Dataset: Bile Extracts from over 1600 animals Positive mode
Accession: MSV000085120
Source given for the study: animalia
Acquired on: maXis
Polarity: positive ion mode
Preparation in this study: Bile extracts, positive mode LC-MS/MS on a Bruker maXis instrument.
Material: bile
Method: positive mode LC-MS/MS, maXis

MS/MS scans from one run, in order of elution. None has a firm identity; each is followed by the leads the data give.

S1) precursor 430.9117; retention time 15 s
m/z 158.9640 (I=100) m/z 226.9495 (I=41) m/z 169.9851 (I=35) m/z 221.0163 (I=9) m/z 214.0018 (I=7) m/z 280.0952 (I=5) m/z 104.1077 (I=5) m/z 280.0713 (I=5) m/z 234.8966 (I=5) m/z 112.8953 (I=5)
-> Reads as salt cluster ion (C6O6F9Na4+). A better scan would help confirm this. Confidence 0.93.

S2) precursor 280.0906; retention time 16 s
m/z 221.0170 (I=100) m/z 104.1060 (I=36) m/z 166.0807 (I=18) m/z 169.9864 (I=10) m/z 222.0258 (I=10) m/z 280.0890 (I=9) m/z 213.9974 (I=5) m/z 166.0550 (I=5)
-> [M+Na]+ of C8H20NO6P; best candidate, uncertain: Glycero-3-phosphocholine, C[N+](C)(C)CCOP(=O)([O-])OCC(O)CO. A better scan would help confirm this. Confidence 0.54.
Assigned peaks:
  104.1060 = C5H14NO+
  221.0170 = C5H11NaO6P+ loss of C3H9N
  280.0890 = precursor
Chance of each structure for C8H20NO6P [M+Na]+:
  0.54 Glycero-3-phosphocholine, C[N+](C)(C)CCOP(=O)([O-])OCC(O)CO
  0.10 beta-glycerylphosphocholine, C[N+](C)(C)CCOP(=O)([O-])OC(CO)CO
  0.36 not listed

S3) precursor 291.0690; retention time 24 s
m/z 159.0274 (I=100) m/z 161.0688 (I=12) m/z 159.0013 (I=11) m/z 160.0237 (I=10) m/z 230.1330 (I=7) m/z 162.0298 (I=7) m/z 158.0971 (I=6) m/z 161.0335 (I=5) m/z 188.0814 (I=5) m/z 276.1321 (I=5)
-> Likely Inosine, O=c1nc[nH]c2c1ncn2C1OC(CO)C(O)C1O (C10H12N4O5, [M+Na]+). This ion alone may not settle the call. Confidence 0.73.
Assigned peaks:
  159.0013 = C2H4N2NaO5+
  159.0274 = C5H4N4NaO+
  160.0237 = C5H6NO5+
  161.0688 = C7H10N2NaO+
  162.0298 = C7H4N3O2+

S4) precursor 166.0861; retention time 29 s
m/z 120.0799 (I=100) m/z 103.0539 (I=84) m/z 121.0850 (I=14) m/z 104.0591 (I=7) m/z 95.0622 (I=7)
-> C9H12NO2+; most likely C9H11NO2 as [M+H]+. No structure assigned. A better scan would help confirm this. Confidence 0.86.
Assigned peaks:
  103.0539 = C8H7+ loss of CH5NO2
  120.0799 = C8H10N+ loss of CH2O2
Chance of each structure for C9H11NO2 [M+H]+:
  0.20 Phenylalanine, NC(Cc1ccccc1)C(=O)O
  0.80 not listed

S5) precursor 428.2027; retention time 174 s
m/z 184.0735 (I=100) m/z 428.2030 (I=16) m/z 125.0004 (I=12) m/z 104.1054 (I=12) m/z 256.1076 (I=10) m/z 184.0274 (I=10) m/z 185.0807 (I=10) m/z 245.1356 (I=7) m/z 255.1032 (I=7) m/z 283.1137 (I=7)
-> Probably LPC 9:1;O2, C17H34NO9P, as [M+H]+. Confidence 0.73.
Assigned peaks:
  104.1054 = C5H14NO+
  125.0004 = C2H6O4P+
  184.0735 = C5H15NO4P+
  185.0807 = C9H13O4+
  245.1356 = C12H21O5+
  428.2030 = precursor

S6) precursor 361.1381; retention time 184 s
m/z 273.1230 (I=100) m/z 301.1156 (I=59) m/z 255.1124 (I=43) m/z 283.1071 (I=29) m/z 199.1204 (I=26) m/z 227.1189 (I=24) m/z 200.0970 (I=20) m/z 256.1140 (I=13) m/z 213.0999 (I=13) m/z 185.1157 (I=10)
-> C18H21N2O6+; most likely C18H20N2O6 as [M+H]+. No structure assigned. Confidence 0.81.
Assigned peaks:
  185.1157 = C10H17O3+
  227.1189 = C14H15N2O+
  255.1124 = C15H15N2O2+
  273.1230 = C15H17N2O3+ loss of C3H4O3
  283.1071 = C16H15N2O3+ loss of C2H6O3
  301.1156 = C16H17N2O4+ loss of C2H4O2

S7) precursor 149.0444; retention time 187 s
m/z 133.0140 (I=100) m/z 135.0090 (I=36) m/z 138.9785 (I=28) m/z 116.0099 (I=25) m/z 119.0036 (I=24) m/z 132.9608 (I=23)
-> Ion formula probably C6H13S2+. A better scan would help confirm this. Some main peaks are unassigned, so the spectrum may be mixed.

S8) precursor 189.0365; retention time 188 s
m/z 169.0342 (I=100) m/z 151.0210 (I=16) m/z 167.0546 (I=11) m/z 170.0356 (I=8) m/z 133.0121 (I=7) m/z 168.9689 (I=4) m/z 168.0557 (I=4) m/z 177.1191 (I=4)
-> Ion formula probably C5H10NaO6+. This ion alone may not settle the call. Some main peaks are unassigned, so the spectrum may be mixed.

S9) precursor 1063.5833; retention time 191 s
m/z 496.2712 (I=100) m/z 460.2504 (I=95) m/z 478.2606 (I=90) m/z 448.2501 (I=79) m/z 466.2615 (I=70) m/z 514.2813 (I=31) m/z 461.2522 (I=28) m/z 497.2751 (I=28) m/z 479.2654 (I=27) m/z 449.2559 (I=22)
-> Ion formula probably C52H91N2O16S2+. Likely class: Steroids and steroid derivatives. This ion alone may not settle the call. Confidence 0.90.

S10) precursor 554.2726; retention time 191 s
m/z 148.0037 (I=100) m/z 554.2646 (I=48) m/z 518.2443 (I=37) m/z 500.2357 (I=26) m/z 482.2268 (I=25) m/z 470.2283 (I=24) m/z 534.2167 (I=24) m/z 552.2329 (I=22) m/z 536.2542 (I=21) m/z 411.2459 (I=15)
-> Ion formula probably C26H45NNaO8S+. Likely class: Steroids and steroid derivatives. Confidence 0.89.
Chance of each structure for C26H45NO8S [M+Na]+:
  0.05 CC(CCC(=O)NCCS(=O)(=O)O)C1CCC2(O)C3C(O)CC4CC(O)CC(O)C4(C)C3CCC12C
  0.04 CC(CCC(=O)NCCS(=O)(=O)O)C1CCC2C3C(O)C(O)C4CC(O)CCC4(C)C3CC(O)C12C (in silico)
  0.03 CC(CCC(=O)NCCS(=O)(=O)O)C1CCC2C3C(O)CC4C(O)C(O)CCC4(C)C3CC(O)C12C
  0.88 not listed

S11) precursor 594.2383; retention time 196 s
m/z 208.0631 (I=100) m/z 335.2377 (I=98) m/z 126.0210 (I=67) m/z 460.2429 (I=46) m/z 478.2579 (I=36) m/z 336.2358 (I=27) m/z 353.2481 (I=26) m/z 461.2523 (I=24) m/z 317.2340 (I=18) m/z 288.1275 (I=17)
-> C26H44NO10S2+; most likely C26H43NO10S2 as [M+H]+. No structure assigned. Likely class: Steroids and steroid derivatives. A better scan would help confirm this. Confidence 0.88.
Assigned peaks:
  126.0210 = C2H8NO3S+
  208.0631 = C7H14NO4S+
  461.2523 = C23H41O7S+
Chance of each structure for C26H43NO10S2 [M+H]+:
  0.12 CC(CCC(=O)NCCS(=O)(=O)O)C1CCC2C3C(O)CC4CC(OS(=O)(=O)O)CCC4(C)C3CC(=O)C12C (in silico)
  0.88 not listed

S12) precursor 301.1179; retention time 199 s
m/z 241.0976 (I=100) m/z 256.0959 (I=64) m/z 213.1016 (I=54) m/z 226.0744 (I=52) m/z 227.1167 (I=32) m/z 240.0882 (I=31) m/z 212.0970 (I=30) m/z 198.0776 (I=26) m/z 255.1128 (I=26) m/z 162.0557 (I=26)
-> C16H17N2O4+; most likely C16H16N2O4 as [M+H]+. No structure assigned. Confidence 0.71.
Assigned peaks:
  162.0557 = C9H8NO2+
  198.0776 = C9H12NO4+
  213.1016 = C13H13N2O+ loss of C3H4O3
  227.1167 = C14H15N2O+ loss of C2H2O3
  241.0976 = C14H13N2O2+ loss of C2H4O2
  255.1128 = C15H15N2O2+ loss of CH2O2
  256.0959 = C15H14NO3+ loss of CH3NO
Chance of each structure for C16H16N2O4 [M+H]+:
  0.14 C=CC1=C(C)C(=CC2=NC(=O)C(CCC(=O)O)=C2C)NC1=O
  0.04 CCc1cc(=O)n(C)c2c1C(=O)C1=C(NC(O)C=C1C)C2=O
  0.82 not listed

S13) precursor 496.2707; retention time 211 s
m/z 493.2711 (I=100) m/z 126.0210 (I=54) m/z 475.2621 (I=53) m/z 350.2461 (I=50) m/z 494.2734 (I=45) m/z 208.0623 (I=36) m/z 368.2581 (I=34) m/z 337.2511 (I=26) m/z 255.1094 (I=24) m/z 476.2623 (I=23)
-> Ion formula probably C26H42NO6S+. Likely class: Steroids and steroid derivatives. Confidence 0.54.
Assigned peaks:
  126.0210 = C2H8NO3S+
  208.0623 = C7H14NO4S+
  337.2511 = C24H33O+
  350.2461 = C24H32NO+

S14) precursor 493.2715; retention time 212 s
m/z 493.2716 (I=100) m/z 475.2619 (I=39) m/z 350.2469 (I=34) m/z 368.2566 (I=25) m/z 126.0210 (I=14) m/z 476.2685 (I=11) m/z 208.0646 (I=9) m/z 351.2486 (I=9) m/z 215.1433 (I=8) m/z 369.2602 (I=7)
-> Tentative formulas, best first: C26H41N2O5S+ 0.48. Losses from the precursor: H2O to 475.2619.

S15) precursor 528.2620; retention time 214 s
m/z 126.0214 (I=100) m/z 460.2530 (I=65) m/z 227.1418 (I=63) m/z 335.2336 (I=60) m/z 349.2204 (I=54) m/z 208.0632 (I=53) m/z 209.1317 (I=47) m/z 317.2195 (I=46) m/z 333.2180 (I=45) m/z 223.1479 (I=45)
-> Ion formula probably C26H42NO8S+. Likely class: Steroids and steroid derivatives. Confidence 0.88.
Assigned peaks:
  126.0214 = C2H8NO3S+
  208.0632 = C7H14NO4S+
  209.1317 = C16H17+
  223.1479 = C17H19+
  227.1418 = C16H19O+
  333.2180 = C24H29O+
  335.2336 = C24H31O+

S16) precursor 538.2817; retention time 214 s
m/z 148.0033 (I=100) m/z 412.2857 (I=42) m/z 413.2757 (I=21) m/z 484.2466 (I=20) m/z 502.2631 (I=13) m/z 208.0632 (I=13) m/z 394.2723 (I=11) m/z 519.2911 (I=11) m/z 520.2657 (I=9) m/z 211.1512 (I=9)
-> Ion formula probably C26H45NNaO7S+. Confidence 0.88.
Assigned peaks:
  208.0632 = C7H14NO4S+
  211.1512 = C13H23S+
  520.2657 = C26H43NNaO6S+ loss of H2O

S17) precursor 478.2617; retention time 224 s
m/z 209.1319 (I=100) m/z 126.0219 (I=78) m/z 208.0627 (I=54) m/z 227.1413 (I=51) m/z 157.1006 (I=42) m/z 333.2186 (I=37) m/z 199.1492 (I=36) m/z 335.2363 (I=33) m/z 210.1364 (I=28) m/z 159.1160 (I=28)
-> The ion is C26H40NO5S+. Likely class: Steroids and steroid derivatives. A better scan would help confirm this. Confidence 0.93.
Assigned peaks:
  126.0219 = C2H8NO3S+
  157.1006 = C12H13+
  159.1160 = C12H15+
  208.0627 = C7H14NO4S+
  209.1319 = C16H17+
  227.1413 = C16H19O+
  333.2186 = C24H29O+
  335.2363 = C24H31O+

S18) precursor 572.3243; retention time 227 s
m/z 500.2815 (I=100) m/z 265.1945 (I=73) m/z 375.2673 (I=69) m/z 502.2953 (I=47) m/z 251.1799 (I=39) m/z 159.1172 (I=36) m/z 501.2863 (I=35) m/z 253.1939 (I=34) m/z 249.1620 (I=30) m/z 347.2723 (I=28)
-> C29H50NO8S+; most likely C29H49NO8S as [M+H]+. No structure assigned. Likely class: Steroids and steroid derivatives. Confidence 0.70.
Assigned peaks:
  159.1172 = C12H15+
  249.1620 = C19H21+
  253.1939 = C19H25+
  265.1945 = C20H25+
  347.2723 = C26H35+
  500.2815 = C29H42NO4S+ loss of H8O4

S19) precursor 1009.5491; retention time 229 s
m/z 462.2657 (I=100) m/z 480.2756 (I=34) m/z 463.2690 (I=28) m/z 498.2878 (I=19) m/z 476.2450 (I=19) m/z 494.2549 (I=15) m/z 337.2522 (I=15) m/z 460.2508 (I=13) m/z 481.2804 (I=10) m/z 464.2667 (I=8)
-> Ion formula probably C52H85N2O13S2+. This ion alone may not settle the call. Confidence 0.85.

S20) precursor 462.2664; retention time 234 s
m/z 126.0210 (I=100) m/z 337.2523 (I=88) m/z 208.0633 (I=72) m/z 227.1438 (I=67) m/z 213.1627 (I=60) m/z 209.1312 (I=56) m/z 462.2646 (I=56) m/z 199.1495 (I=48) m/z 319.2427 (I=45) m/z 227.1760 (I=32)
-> Ion formula probably C26H40NO4S+. Confidence 0.64.
Assigned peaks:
  126.0210 = C2H8NO3S+
  208.0633 = C7H14NO4S+
  209.1312 = C16H17+
  213.1627 = C16H21+
  462.2646 = precursor

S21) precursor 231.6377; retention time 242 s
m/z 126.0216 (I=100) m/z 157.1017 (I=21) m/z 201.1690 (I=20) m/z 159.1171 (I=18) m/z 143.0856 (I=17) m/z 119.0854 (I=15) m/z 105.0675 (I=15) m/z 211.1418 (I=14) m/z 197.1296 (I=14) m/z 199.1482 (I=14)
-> Not annotated.

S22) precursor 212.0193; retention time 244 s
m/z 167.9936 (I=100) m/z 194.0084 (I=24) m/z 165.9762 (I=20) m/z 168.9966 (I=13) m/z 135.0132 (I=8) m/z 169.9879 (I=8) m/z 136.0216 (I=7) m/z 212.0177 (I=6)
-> Likely 2-(1,3-benzothiazol-2-ylsulfanyl)ethanol, OCCSc1nc2ccccc2s1 (C9H9NOS2, [M+H]+). Likely class: Benzothiazoles. Confidence 0.73.
Assigned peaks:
  136.0216 = C7H6NS+ from *c1nc2ccccc2s1
  165.9762 = C7H4NS2+ loss of C2H6O
  167.9936 = C7H6NS2+ loss of C2H4O
  194.0084 = C9H8NS2+ loss of H2O
  212.0177 = precursor
Chance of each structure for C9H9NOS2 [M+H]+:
  0.73 2-(1,3-benzothiazol-2-ylsulfanyl)ethanol, OCCSc1nc2ccccc2s1
  0.03 1-(1,3-benzothiazol-2-ylsulfanyl)ethanol, CC(O)Sc1nc2ccccc2s1
  0.03 2-(2,1-benzothiazol-3-ylsulfanyl)ethanol, OCCSc1snc2ccccc12
  0.21 not listed

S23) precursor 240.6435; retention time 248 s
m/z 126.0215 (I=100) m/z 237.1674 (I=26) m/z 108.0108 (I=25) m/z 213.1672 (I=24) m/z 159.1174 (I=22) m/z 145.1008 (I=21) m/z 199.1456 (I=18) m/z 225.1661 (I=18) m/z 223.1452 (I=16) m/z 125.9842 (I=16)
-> No confident match or formula.

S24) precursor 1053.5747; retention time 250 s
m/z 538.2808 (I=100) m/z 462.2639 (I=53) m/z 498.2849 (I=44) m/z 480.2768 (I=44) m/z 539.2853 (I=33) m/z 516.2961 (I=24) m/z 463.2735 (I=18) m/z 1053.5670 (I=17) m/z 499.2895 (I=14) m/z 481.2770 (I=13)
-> The ion is C52H90N2NaO14S2+. Confidence 1.00.

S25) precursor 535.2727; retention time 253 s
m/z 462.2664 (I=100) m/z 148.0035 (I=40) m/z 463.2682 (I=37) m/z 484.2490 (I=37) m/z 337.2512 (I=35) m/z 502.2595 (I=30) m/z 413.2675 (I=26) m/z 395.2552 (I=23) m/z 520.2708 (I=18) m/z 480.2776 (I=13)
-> Ion formula probably C27H44NaO7S+. This ion alone may not settle the call. Confidence 0.73.

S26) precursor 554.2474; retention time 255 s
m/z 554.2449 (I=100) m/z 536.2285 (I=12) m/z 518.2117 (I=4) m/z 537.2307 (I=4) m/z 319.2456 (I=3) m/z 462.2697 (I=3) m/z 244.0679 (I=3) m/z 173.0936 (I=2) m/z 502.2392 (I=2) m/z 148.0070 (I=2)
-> Ion formula probably C29H36N3O8+. A better scan would help confirm this.

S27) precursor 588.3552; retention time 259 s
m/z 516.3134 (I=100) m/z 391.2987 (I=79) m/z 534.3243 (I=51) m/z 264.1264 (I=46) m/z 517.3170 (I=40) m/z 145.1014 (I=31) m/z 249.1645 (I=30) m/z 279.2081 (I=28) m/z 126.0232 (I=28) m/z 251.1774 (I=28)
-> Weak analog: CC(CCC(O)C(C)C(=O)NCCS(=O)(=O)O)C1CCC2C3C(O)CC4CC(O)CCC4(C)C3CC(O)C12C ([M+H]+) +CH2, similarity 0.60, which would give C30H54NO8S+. Losses from the precursor: 3 H2O to 534.3243. Small ions: 145.1014 C11H13+.

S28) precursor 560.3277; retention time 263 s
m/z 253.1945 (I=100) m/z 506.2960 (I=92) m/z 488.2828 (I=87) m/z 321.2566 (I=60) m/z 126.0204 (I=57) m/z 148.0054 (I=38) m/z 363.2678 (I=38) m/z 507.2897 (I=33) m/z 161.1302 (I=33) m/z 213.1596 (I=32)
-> Ion formula probably C28H50NO8S+. A better scan would help confirm this. Confidence 0.56.
Assigned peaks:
  126.0204 = C2H8NO3S+
  148.0054 = C4H6NO3S+
  253.1945 = C19H25+
  488.2828 = C28H42NO4S+ loss of H8O4
  506.2960 = C28H44NO5S+ loss of 3 H2O
Chance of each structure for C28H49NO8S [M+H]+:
  0.10 CC(CCC(=O)N(CCO)CCS(=O)(=O)O)C1CCC2C3C(O)CC4CC(O)CCC4(C)C3CC(O)C12C
  0.03 COCC(CS(=O)(=O)O)NC(=O)CCC(C)C1CCC2C3C(O)CC4CC(O)CCC4(C)C3CC(O)C12C (in silico)
  0.87 not listed

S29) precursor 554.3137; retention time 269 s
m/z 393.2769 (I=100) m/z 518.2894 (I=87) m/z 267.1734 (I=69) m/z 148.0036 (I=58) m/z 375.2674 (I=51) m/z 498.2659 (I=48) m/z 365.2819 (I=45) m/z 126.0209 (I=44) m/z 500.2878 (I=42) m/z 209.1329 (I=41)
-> C29H48NO7S+; most likely C29H47NO7S as [M+H]+. No structure assigned. Confidence 0.75.
Assigned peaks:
  126.0209 = C2H8NO3S+
  209.1329 = C16H17+
  267.1734 = C19H23O+
  365.2819 = C26H37O+
  393.2769 = C27H37O2+
  518.2894 = C29H44NO5S+ loss of 2 H2O
Chance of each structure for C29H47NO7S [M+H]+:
  0.17 CC(CCCC(C)C1CCC2C3C(O)CC4=CC(=O)CCC4(C)C3CC(O)C12C)C(=O)NCCS(=O)(=O)O (in silico)
  0.83 not listed

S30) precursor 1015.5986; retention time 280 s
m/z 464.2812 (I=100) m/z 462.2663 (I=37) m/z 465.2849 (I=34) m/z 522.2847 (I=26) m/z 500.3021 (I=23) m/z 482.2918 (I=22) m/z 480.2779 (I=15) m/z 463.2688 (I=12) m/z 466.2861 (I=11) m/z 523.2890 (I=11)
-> Ion formula probably C54H88NaO16+. This ion alone may not settle the call.

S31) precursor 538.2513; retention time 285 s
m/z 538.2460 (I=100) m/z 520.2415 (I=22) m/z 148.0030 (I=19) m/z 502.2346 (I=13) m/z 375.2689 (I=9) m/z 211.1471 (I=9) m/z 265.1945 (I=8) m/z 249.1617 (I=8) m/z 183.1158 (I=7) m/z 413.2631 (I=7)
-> Tentative formulas, best first: C29H36N3O7+ 0.11. Losses from the precursor: H2O to 520.2415.

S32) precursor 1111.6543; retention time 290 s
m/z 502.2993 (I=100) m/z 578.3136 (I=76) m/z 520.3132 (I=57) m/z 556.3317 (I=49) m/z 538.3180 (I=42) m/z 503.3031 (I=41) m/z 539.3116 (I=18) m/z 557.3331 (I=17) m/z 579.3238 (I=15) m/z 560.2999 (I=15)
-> Ion formula probably C58H99N2O14S2+. A better scan would help confirm this. Some main peaks are unassigned, so the spectrum may be mixed.

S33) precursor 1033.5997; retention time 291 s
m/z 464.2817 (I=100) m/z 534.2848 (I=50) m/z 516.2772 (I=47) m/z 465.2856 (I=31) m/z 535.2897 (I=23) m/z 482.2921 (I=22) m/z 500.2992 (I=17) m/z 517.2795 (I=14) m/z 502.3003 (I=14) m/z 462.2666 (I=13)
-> Ion formula probably C52H91N2O14S2+. The selected precursor is its M+2 isotope peak. Confidence 0.67.

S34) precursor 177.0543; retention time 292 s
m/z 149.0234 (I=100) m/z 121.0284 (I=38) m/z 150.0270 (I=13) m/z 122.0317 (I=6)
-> [M+H-H2O]+ of C10H10O4; best candidate, uncertain: Monoethyl phthalate, CCOC(=O)c1ccccc1C(=O)O. Likely class: Benzene and substituted derivatives. Confidence 0.60.
Assigned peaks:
  121.0284 = C7H5O2+ loss of C3H4O
  149.0234 = C8H5O3+ loss of C2H4
Chance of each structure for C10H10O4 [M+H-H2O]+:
  0.60 Monoethyl phthalate, CCOC(=O)c1ccccc1C(=O)O
  0.40 not listed
